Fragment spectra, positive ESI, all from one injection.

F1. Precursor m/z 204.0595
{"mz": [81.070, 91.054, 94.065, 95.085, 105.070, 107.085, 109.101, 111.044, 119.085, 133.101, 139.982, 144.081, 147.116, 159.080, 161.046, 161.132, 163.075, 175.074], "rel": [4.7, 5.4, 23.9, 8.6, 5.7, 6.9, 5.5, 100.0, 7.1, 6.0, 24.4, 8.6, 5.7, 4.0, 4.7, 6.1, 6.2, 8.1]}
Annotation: Small ions: 144.081 C10H10N+, 91.054 C7H7+. tR 3.3 min.

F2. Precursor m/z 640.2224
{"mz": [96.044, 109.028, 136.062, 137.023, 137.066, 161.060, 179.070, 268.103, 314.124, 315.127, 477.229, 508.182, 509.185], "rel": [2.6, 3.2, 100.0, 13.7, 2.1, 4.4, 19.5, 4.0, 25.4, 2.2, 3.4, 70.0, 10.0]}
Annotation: Neutral losses: C5H8O4 to 508.182. Small ions: 136.062 C5H6N5+. tR 3.4 min.

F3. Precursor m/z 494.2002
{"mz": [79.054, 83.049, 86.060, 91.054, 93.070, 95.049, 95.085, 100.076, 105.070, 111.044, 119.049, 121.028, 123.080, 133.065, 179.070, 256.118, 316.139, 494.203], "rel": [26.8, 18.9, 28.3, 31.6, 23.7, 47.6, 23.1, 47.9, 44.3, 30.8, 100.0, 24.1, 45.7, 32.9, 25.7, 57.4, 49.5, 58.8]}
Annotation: Small ions: 123.080 C8H11O+, 111.044 C6H7O2+, 105.070 C8H9+, 100.076 C5H10NO+, 95.085 C7H11+, 95.049 C6H7O+, 93.070 C7H9+, 91.054 C7H7+, 86.060 C4H8NO+, 83.049 C5H7O+, 79.054 C6H7+. Ranked ion formulas (unconfirmed): C24H32NO10+ 0.32. tR 3.7 min.

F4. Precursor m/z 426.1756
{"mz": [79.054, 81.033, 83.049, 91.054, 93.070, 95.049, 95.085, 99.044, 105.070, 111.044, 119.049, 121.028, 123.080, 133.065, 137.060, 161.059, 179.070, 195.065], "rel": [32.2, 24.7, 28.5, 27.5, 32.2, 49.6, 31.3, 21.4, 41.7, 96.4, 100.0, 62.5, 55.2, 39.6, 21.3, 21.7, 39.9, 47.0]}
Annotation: Tentative composition C20H28NO9+. (p = 0.80). tR 4.0 min.
Peak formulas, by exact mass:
m/z 79.054 C6H7+
m/z 81.033 C5H5O+
m/z 83.049 C5H7O+
m/z 91.054 C7H7+
m/z 93.070 C7H9+
m/z 95.049 C6H7O+
m/z 95.085 C7H11+
m/z 99.044 C5H7O2+
m/z 105.070 C8H9+
m/z 111.044 C6H7O2+
m/z 119.049 C8H7O+
m/z 121.028 C7H5O2+
m/z 123.080 C8H11O+
m/z 133.065 C9H9O+
m/z 137.060 C8H9O2+
m/z 161.059 C10H9O2+
m/z 179.070 C10H11O3+
m/z 195.065 C10H11O4+

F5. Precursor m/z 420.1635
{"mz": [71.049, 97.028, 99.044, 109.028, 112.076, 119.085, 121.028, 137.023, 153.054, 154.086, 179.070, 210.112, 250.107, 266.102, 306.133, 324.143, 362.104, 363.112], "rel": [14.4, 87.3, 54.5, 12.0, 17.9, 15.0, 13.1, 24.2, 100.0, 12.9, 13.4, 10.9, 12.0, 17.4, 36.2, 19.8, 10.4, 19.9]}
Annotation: Small ions: 154.086 C8H12NO2+, 153.054 C8H9O3+, 119.085 C9H11+, 112.076 C6H10NO+, 109.028 C6H5O2+, 99.044 C5H7O2+, 97.028 C5H5O2+, 71.049 C4H7O+. Ranked ion formulas (unconfirmed): C21H26NO8+ 0.15. tR 4.0 min.

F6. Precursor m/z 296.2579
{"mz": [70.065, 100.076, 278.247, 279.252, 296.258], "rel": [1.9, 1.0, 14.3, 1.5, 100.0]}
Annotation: C18H34NO2+; most likely C18H33NO2 as [M+H]+. No structure assigned. (p = 0.73). tR 4.0 min.
Peak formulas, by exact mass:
m/z 70.065 C4H8N+
m/z 100.076 C5H10NO+
m/z 278.247 C18H32NO+ loss of H2O
m/z 296.258 C18H34NO2+ precursor

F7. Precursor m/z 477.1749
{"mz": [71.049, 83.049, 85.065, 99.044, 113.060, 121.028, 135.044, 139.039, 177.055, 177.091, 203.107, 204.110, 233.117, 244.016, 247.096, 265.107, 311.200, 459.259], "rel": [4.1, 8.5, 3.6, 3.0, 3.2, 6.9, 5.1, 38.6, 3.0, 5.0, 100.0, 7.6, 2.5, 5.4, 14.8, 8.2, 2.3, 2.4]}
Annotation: Tentative composition C24H29O10+. (p = 0.80). tR 4.8 min.
Peak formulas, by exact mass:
m/z 71.049 C4H7O+
m/z 83.049 C5H7O+
m/z 121.028 C7H5O2+
m/z 135.044 C8H7O2+
m/z 139.039 C7H7O3+
m/z 177.091 C11H13O2+
m/z 203.107 C13H15O2+
m/z 247.096 C14H15O4+
m/z 265.107 C14H17O5+

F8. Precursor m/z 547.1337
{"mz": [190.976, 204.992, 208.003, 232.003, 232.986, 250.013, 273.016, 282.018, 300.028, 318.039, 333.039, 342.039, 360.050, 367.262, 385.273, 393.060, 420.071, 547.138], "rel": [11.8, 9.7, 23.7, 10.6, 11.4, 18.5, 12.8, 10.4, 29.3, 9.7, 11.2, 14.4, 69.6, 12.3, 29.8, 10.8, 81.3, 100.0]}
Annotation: No annotation. tR 5.4 min.

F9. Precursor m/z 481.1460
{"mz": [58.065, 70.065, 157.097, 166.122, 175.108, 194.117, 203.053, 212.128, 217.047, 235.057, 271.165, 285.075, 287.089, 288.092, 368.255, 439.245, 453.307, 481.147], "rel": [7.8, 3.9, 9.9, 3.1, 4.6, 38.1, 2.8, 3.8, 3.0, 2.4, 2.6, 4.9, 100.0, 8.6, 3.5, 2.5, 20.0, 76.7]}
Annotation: Small ions: 157.097 C7H13N2O2+, 58.065 C3H8N+. tR 5.4 min.

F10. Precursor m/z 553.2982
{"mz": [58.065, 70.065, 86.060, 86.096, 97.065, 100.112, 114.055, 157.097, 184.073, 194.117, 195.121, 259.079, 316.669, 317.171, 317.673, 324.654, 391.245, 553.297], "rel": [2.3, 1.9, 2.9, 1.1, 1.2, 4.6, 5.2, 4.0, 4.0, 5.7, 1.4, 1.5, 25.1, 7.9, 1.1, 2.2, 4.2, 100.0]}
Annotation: Neutral losses: C6H10O5 to 391.245. Small ions: 157.097 C7H13N2O2+, 114.055 C5H8NO2+, 100.112 C6H14N+, 86.060 C4H8NO+, 70.065 C4H8N+, 58.065 C3H8N+. tR 5.5 min.

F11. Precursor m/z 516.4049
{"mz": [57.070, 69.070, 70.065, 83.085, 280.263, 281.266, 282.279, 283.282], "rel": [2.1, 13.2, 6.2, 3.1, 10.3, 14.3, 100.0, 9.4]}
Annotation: Small ions: 70.065 C4H8N+, 69.070 C5H9+. Ranked ion formulas (unconfirmed): C32H54NO4+ 0.43. tR 5.6 min.

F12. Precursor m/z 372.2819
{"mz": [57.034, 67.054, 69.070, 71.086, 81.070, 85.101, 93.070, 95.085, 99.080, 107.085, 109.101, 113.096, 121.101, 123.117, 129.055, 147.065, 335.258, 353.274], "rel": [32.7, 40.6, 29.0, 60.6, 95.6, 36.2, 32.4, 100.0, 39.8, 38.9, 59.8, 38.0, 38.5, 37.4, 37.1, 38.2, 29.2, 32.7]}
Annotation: Tentative composition C21H39O5+. What was isolated is the M+1 isotope of that ion. (p = 0.65). tR 5.7 min.

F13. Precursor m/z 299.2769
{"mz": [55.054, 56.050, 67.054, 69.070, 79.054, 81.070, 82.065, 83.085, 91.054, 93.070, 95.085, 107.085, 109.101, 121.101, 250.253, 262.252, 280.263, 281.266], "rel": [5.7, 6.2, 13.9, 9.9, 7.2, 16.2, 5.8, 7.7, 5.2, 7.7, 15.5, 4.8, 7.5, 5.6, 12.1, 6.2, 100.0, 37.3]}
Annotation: C18H36NO2+; most likely C18H35NO2 as [M+H]+. No structure assigned. What was isolated is the M+1 isotope of that ion. (p = 0.81). tR 5.8 min.

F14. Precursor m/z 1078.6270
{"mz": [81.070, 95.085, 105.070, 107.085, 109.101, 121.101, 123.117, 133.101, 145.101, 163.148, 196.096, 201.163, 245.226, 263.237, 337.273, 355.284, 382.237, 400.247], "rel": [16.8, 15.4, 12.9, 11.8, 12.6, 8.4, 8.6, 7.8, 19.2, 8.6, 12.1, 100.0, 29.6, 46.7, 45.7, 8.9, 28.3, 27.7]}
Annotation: Small ions: 163.148 C12H19+, 145.101 C11H13+, 133.101 C10H13+, 123.117 C9H15+, 109.101 C8H13+, 107.085 C8H11+, 105.070 C8H9+, 95.085 C7H11+, 81.070 C6H9+. tR 6.1 min.

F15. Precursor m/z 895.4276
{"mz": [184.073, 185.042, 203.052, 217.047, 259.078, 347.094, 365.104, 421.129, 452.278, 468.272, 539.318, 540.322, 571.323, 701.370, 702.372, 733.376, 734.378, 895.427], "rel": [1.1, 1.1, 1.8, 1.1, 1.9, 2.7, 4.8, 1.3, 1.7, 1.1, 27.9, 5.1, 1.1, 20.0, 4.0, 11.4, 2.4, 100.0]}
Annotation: Tentative composition C43H68NaO18+. (p = 0.84). tR 6.6 min.
Peak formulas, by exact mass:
m/z 185.042 C6H10NaO5+
m/z 203.052 C6H12NaO6+
m/z 259.078 C9H16NaO7+
m/z 347.094 C12H20NaO10+
m/z 365.104 C12H22NaO11+
m/z 539.318 C27H48NaO9+
m/z 701.370 C33H58NaO14+
m/z 733.376 C37H58NaO13+
m/z 895.427 C43H68NaO18+ precursor

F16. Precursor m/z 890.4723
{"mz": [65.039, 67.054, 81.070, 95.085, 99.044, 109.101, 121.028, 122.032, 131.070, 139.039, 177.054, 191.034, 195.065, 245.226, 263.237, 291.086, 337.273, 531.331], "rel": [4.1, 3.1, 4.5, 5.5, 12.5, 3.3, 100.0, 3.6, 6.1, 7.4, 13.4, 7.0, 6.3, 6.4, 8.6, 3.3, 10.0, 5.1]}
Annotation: Tentative composition C43H72NO18+. This ion alone may not settle the call. (p = 0.82). tR 6.6 min.
Peak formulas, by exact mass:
m/z 65.039 C5H5+
m/z 81.070 C6H9+
m/z 95.085 C7H11+
m/z 99.044 C5H7O2+
m/z 121.028 C7H5O2+
m/z 131.070 C6H11O3+
m/z 139.039 C7H7O3+
m/z 177.054 C10H9O3+
m/z 191.034 C10H7O4+
m/z 195.065 C10H11O4+
m/z 245.226 C18H29+
m/z 263.237 C18H31O+
m/z 337.273 C21H37O3+
m/z 531.331 C31H47O7+

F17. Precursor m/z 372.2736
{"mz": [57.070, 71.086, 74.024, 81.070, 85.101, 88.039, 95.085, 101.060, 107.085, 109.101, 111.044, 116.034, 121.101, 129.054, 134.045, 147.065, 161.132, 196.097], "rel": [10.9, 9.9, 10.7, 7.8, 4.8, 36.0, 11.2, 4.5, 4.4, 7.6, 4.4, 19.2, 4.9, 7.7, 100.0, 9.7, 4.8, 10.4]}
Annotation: [M+H]+ of C20H37NO5; a weak lead is 2-(hexadecanoylamino)butanedioic acid, CCCCCCCCCCCCCCCC(=O)NC(CC(=O)O)C(=O)O or something close to it. Likely class: Carboxylic acids and derivatives. (p = 0.61). tR 7.1 min.
Peak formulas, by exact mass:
m/z 57.070 C4H9+
m/z 71.086 C5H11+
m/z 74.024 C2H4NO2+
m/z 81.070 C6H9+
m/z 85.101 C6H13+
m/z 88.039 C3H6NO2+
m/z 95.085 C7H11+
m/z 101.060 C5H9O2+
m/z 107.085 C8H11+
m/z 109.101 C8H13+
m/z 111.044 C6H7O2+
m/z 116.034 C4H6NO3+
m/z 129.054 C6H9O3+
m/z 134.045 C4H8NO4+
m/z 147.065 C6H11O4+
m/z 161.132 C12H17+
m/z 196.097 C10H14NO3+
Possible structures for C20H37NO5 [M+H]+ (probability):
2-(hexadecanoylamino)butanedioic acid, CCCCCCCCCCCCCCCC(=O)NC(CC(=O)O)C(=O)O (0.61)
none of these (0.39)

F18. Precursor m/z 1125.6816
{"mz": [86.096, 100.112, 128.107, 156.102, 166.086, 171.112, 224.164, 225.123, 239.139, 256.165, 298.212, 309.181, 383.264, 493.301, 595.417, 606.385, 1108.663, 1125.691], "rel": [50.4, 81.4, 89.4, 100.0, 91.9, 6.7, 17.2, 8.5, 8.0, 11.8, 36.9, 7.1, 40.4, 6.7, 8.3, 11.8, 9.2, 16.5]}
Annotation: Small ions: 171.112 C8H15N2O2+, 156.102 C8H14NO2+, 128.107 C7H14NO+, 100.112 C6H14N+, 86.096 C5H12N+. tR 7.2 min.

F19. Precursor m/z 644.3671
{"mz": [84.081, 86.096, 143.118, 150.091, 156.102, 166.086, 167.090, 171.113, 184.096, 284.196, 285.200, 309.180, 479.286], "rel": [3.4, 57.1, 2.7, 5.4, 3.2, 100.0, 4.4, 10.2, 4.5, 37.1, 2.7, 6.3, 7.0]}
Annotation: Small ions: 171.113 C8H15N2O2+, 150.091 C9H12NO+, 86.096 C5H12N+. tR 8.0 min.

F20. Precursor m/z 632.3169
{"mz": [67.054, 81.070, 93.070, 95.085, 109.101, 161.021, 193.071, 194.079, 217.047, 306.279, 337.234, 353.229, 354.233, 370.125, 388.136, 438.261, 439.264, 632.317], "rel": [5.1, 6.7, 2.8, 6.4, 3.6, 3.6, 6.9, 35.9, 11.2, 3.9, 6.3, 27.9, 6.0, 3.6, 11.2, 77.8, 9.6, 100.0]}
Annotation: Small ions: 95.085 C7H11+, 81.070 C6H9+, 67.054 C5H7+. tR 8.1 min.

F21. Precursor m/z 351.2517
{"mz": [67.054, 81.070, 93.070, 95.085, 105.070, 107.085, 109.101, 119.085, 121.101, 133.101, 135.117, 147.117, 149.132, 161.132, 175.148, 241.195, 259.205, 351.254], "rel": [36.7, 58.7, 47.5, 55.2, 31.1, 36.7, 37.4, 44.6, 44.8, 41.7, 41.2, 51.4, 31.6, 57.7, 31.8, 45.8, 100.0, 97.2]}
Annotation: A weak lead: MG 18:4, C21H34O4, [M+H]+. (p = 0.69). tR 8.2 min.
Peak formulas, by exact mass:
m/z 67.054 C5H7+
m/z 81.070 C6H9+
m/z 93.070 C7H9+
m/z 95.085 C7H11+
m/z 105.070 C8H9+
m/z 107.085 C8H11+
m/z 109.101 C8H13+
m/z 119.085 C9H11+
m/z 133.101 C10H13+
m/z 135.117 C10H15+
m/z 147.117 C11H15+
m/z 149.132 C11H17+
m/z 161.132 C12H17+
m/z 175.148 C13H19+
m/z 241.195 C18H25+
m/z 259.205 C18H27O+ loss of C3H8O3
m/z 351.254 C21H35O4+ precursor

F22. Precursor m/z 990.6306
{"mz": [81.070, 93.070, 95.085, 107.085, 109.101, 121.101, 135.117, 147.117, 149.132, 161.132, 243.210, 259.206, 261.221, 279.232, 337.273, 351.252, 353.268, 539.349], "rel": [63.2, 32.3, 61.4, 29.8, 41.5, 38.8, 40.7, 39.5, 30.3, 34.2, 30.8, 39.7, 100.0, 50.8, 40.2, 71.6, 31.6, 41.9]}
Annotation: Small ions: 161.132 C12H17+, 149.132 C11H17+, 147.117 C11H15+, 135.117 C10H15+, 109.101 C8H13+, 107.085 C8H11+, 95.085 C7H11+, 93.070 C7H9+, 81.070 C6H9+. tR 8.3 min.

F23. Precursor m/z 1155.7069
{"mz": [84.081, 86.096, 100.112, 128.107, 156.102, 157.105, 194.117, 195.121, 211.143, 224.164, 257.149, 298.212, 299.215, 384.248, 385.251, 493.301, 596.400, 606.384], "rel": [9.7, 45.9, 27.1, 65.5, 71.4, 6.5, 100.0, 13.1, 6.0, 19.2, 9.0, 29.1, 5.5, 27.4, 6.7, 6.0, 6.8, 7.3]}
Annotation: [M+H]+ of C59H95N9O14; a weak lead is Clavariopsin G, CCC(C)C1C(=O)N(C)C(CC(C)C)C(=O)NCC(=O)N(C)C(C(C)C)C(=O)NC(Cc2ccc(OC)cc2)C(=O)OC(C(C)C)C(=O)N2CCCCC2C(=O)N(C)C(C(C)C)C(=O)NC(C(C)C)C(=O)N(C)C(CC(=O)O)C(=O)N1C or something close to it. Likely class: Peptidomimetics. What was isolated is the M+1 isotope of that ion. (p = 0.52). tR 8.3 min.

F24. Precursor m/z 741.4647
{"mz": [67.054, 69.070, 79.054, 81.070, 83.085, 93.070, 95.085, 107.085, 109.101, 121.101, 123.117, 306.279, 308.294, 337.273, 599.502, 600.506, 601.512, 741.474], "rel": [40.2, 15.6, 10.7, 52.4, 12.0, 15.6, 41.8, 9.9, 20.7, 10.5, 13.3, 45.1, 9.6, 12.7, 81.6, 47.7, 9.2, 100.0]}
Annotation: Small ions: 123.117 C9H15+, 109.101 C8H13+, 107.085 C8H11+, 95.085 C7H11+, 93.070 C7H9+, 83.085 C6H11+, 81.070 C6H9+, 79.054 C6H7+, 69.070 C5H9+, 67.054 C5H7+. tR 8.4 min.

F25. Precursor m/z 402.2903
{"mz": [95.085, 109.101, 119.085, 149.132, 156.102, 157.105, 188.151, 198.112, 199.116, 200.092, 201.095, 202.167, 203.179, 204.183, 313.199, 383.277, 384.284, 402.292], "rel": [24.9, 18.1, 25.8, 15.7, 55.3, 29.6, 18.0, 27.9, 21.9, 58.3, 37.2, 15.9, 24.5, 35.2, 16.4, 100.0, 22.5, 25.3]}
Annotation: Small ions: 156.102 C8H14NO2+, 149.132 C11H17+, 119.085 C9H11+, 109.101 C8H13+, 95.085 C7H11+. tR 8.4 min.

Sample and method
Organism: Alternaria
MS platform: Q Exactive
Time: 3 weeks
Material: fungal culture extract
Method: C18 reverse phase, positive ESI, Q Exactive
Extract: ethyl acetate
Title: Chemical and Genetic Fungal Diversity
Tags: LCMS, ALTERNARIA
Accession: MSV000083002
